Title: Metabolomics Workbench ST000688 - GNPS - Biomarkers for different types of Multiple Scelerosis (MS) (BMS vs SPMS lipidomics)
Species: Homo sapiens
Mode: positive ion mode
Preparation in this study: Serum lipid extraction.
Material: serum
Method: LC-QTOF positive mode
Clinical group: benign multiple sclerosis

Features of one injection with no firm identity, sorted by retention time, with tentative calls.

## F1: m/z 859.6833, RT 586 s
{"mz_values": [184.0729,545.4564,547.4773,567.4360,569.4552,575.5024,619.4609,842.6991,847.6798,859.6763], "intensity_values": [4,1,2,2,2,1,1,4,25,100], "ion": ["C9H12O4+•","C35H61O4+","","","","","","","","precursor"]}
Result: Tentative composition C54H92NaO6+.

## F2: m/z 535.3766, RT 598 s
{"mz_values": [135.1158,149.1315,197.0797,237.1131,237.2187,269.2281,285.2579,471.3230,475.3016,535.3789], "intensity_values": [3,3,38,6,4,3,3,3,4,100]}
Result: Small ions: 149.1315 C11H17+, 135.1158 C10H15+.

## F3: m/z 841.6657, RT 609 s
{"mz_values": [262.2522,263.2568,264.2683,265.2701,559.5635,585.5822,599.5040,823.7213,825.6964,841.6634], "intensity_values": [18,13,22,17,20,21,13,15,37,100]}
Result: Tentative composition C51H94KO6+. This ion alone may not settle the call.

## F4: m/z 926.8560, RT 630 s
{"mz_values": [315.2678,577.5176,601.5178,603.5333,625.5178,627.5331,629.5490,653.5491,891.7800,909.7902], "intensity_values": [15,76,18,66,36,100,45,73,10,85], "ion": ["C22H35O+","C37H69O4+","C39H69O4+","C39H71O4+","","C41H71O4+","C41H73O4+","","",""]}
Result: Tentative composition C60H112NO5+. This ion alone may not settle the call.

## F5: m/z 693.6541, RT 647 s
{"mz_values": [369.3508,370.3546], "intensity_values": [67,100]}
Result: Tentative composition C48H85O2+.

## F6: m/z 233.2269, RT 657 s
{"mz_values": [81.0710,91.0545,93.0704,95.0855,107.0849,121.1013,149.1310,163.1488,177.1627,233.2247], "intensity_values": [6,7,7,6,11,12,14,7,9,100], "ion": ["","C7H7+","C7H9+","C7H11+","C8H11+","C9H13+","","","C13H21+ loss of C4H8","precursor"]}
Result: Composition C17H29+; not identified further.

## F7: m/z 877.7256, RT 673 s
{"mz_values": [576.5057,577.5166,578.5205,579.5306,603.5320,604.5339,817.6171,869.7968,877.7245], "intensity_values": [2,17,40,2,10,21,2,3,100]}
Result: Tentative composition C55H98NaO6+.

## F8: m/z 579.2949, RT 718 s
{"mz_values": [301.1400,579.2898], "intensity_values": [100,13], "ion": ["C16H22NaO4+","precursor"]}
Result: Tentative composition C32H44NaO8+.
